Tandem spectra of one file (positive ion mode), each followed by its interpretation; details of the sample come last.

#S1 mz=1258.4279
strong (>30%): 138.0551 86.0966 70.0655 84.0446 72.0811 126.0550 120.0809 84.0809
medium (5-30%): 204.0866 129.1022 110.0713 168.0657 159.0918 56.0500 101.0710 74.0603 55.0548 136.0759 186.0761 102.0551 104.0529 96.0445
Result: By mass alone: 168.0657 C8H10NO3+, 159.0918 C10H11N2+, 138.0551 C7H8NO2+, 136.0759 C8H10NO+, 129.1022 C6H13N2O+, 126.0550 C6H8NO2+, 120.0809 C8H10N+, 110.0713 C5H8N3+, 102.0551 C4H8NO2+, 101.0710 C4H9N2O+, 96.0445 C5H6NO+, 86.0966 C5H12N+, 84.0809 C5H10N+, 84.0446 C4H6NO+, 74.0603 C3H8NO+, 72.0811 C4H10N+, 70.0655 C4H8N+, 56.0500 C3H6N+, 55.0548 C4H7+. Often a marker: 159.0918 (tryptophan immonium), 120.0809 (phenylalanine immonium), 110.0713 (histidine immonium); isomers are possible. Formula: undetermined. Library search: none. RT 243 s.

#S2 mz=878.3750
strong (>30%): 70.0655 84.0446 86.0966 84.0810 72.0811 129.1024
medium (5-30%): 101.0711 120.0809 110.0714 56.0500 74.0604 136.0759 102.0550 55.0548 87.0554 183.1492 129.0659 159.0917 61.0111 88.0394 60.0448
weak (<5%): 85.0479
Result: By mass alone: 159.0917 C10H11N2+, 136.0759 C8H10NO+, 129.1024 C6H13N2O+, 129.0659 C5H9N2O2+, 120.0809 C8H10N+, 110.0714 C5H8N3+, 102.0550 C4H8NO2+, 101.0711 C4H9N2O+, 88.0394 C3H6NO2+, 87.0554 C3H7N2O+, 86.0966 C5H12N+, 84.0810 C5H10N+, 84.0446 C4H6NO+, 74.0604 C3H8NO+, 72.0811 C4H10N+, 70.0655 C4H8N+, 60.0448 C2H6NO+, 56.0500 C3H6N+. Often a marker: 120.0809 (phenylalanine immonium), 110.0714 (histidine immonium), 86.0966 (leucine or isoleucine immonium); isomers are possible. Formula: undetermined. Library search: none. RT 258 s.

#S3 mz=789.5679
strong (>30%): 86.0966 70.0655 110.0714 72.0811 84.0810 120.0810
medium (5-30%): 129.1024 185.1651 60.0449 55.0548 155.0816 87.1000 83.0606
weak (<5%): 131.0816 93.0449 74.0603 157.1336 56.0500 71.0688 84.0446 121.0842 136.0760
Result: By mass alone: 155.0816 C7H11N2O2+, 129.1024 C6H13N2O+, 120.0810 C8H10N+, 110.0714 C5H8N3+, 86.0966 C5H12N+, 84.0810 C5H10N+, 83.0606 C4H7N2+, 72.0811 C4H10N+, 70.0655 C4H8N+, 60.0449 C2H6NO+, 55.0548 C4H7+. Often a marker: 120.0810 (phenylalanine immonium), 110.0714 (histidine immonium), 84.0810 (lysine or pipecolate immonium); isomers are possible. Formula: undetermined. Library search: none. RT 220 s.

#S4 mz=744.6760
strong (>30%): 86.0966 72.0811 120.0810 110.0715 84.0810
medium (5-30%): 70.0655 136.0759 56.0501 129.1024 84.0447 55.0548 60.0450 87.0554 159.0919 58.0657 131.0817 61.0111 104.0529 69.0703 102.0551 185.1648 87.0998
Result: By mass alone: 159.0919 C10H11N2+, 136.0759 C8H10NO+, 131.0817 C5H11N2O2+, 129.1024 C6H13N2O+, 120.0810 C8H10N+, 110.0715 C5H8N3+, 102.0551 C4H8NO2+, 87.0554 C3H7N2O+, 86.0966 C5H12N+, 84.0810 C5H10N+, 84.0447 C4H6NO+, 72.0811 C4H10N+, 70.0655 C4H8N+, 69.0703 C5H9+, 58.0657 C3H8N+, 55.0548 C4H7+. Often a marker: 136.0759 (tyrosine immonium), 120.0810 (phenylalanine immonium), 110.0715 (histidine immonium); isomers are possible. Formula: undetermined. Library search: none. RT 230 s.

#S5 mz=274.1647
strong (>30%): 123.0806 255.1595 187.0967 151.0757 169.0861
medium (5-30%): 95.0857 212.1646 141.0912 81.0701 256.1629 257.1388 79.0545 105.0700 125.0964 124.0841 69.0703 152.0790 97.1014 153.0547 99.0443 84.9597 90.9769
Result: Precursor loses NH3 to 257.1388. By mass alone: 169.0861 C9H13O3+, 141.0912 C8H13O2+, 125.0964 C8H13O+, 123.0806 C8H11O+, 99.0443 C5H7O2+, 97.1014 C7H13+, 95.0857 C7H11+, 81.0701 C6H9+, 79.0545 C6H7+, 69.0703 C5H9+. Formula: undetermined. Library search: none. RT 203 s.

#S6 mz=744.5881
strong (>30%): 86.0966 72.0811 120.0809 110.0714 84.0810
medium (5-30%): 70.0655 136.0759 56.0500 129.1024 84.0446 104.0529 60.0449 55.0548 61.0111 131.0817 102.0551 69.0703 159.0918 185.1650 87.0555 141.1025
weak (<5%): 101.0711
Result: By mass alone: 159.0918 C10H11N2+, 141.1025 C7H13N2O+, 136.0759 C8H10NO+, 131.0817 C5H11N2O2+, 129.1024 C6H13N2O+, 120.0809 C8H10N+, 110.0714 C5H8N3+, 102.0551 C4H8NO2+, 87.0555 C3H7N2O+, 86.0966 C5H12N+, 84.0810 C5H10N+, 84.0446 C4H6NO+, 72.0811 C4H10N+, 70.0655 C4H8N+, 69.0703 C5H9+, 60.0449 C2H6NO+, 56.0500 C3H6N+, 55.0548 C4H7+. Often a marker: 136.0759 (tyrosine immonium), 120.0809 (phenylalanine immonium), 110.0714 (histidine immonium); isomers are possible. Formula: undetermined. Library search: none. RT 225 s.

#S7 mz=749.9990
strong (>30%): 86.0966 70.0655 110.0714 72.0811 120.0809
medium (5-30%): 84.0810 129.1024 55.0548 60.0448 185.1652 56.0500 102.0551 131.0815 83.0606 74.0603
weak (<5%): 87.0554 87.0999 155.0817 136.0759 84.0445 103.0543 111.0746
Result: By mass alone: 131.0815 C5H11N2O2+, 129.1024 C6H13N2O+, 120.0809 C8H10N+, 110.0714 C5H8N3+, 102.0551 C4H8NO2+, 86.0966 C5H12N+, 84.0810 C5H10N+, 83.0606 C4H7N2+, 74.0603 C3H8NO+, 72.0811 C4H10N+, 70.0655 C4H8N+, 60.0448 C2H6NO+, 56.0500 C3H6N+. Often a marker: 120.0809 (phenylalanine immonium), 110.0714 (histidine immonium), 86.0966 (leucine or isoleucine immonium); isomers are possible. Formula: undetermined. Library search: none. RT 232 s.

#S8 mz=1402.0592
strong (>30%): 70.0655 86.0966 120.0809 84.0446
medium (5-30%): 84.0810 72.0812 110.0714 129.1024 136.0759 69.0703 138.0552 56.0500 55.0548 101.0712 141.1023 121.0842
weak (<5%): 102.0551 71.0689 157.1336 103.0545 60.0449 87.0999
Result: By mass alone: 141.1023 C7H13N2O+, 138.0552 C7H8NO2+, 136.0759 C8H10NO+, 129.1024 C6H13N2O+, 120.0809 C8H10N+, 110.0714 C5H8N3+, 101.0712 C4H9N2O+, 86.0966 C5H12N+, 84.0810 C5H10N+, 84.0446 C4H6NO+, 72.0812 C4H10N+, 70.0655 C4H8N+, 69.0703 C5H9+, 56.0500 C3H6N+, 55.0548 C4H7+. Often a marker: 120.0809 (phenylalanine immonium), 110.0714 (histidine immonium), 86.0966 (leucine or isoleucine immonium); isomers are possible. Formula: undetermined. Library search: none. RT 224 s.

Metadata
Species: Mus musculus
Acquired on: Q Exactive
Sample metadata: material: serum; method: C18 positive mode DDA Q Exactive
Title: Maternal Infant Mouse Antibiotics
Repository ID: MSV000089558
